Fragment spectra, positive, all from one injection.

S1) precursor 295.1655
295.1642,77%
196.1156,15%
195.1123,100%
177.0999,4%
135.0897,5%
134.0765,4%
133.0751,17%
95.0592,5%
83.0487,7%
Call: Ion formula probably C15H23N2O4+. (p = 0.61). Eluted at 2.4 min.
Peak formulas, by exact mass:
- 295.1642 = C15H23N2O4+ precursor
- 195.1123 = C10H15N2O2+
- 133.0751 = C8H9N2+
- 95.0592 = C5H7N2+
- 83.0487 = C5H7O+

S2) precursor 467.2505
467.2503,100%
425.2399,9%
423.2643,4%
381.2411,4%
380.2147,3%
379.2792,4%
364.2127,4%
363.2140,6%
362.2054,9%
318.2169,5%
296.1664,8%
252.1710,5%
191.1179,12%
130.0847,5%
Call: C22H35N4O7+; most likely C22H34N4O7 as [M+H]+. No structure assigned. Likely class: Carboxylic acids and derivatives. This scan alone may not settle the call. (p = 0.79). Eluted at 2.5 min.
Peak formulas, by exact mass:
- 467.2503 = C22H35N4O7+ precursor
- 364.2127 = C20H30NO5+
- 362.2054 = C19H28N3O4+
- 318.2169 = C18H28N3O2+
- 252.1710 = C13H22N3O2+
- 191.1179 = C11H15N2O+
Chance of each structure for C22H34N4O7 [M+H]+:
- CC(=O)NC(CCCCN=c1ccn(CCCCC(NC(C)=O)C(=O)O)c(C)c1O)C(=O)O (11%)
- not listed (89%)

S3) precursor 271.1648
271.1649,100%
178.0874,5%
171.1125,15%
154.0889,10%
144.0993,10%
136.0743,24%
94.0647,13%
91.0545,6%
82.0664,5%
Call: Ion formula probably C13H23N2O4+. This scan alone may not settle the call. Eluted at 2.1 min.

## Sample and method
Organism: Mus musculus
Acquired on: maXis
Preparation in this study: Extraction with 50% MeOH containing sulfamethazine, resuspended in 50% MeOH; C18 reversed-phase UHPLC, Bruker maXis Impact, positive mode LC-MS/MS.
Sample: material: fecal pellet; genotype: ChAT-Cre; time: post-injection day 9; latitude and longitude as deposited: 34.15 N, 118.14 W; method: C18 UHPLC maXis positive; treatment: DREADD stimulation; extract: 50% methanol
Project: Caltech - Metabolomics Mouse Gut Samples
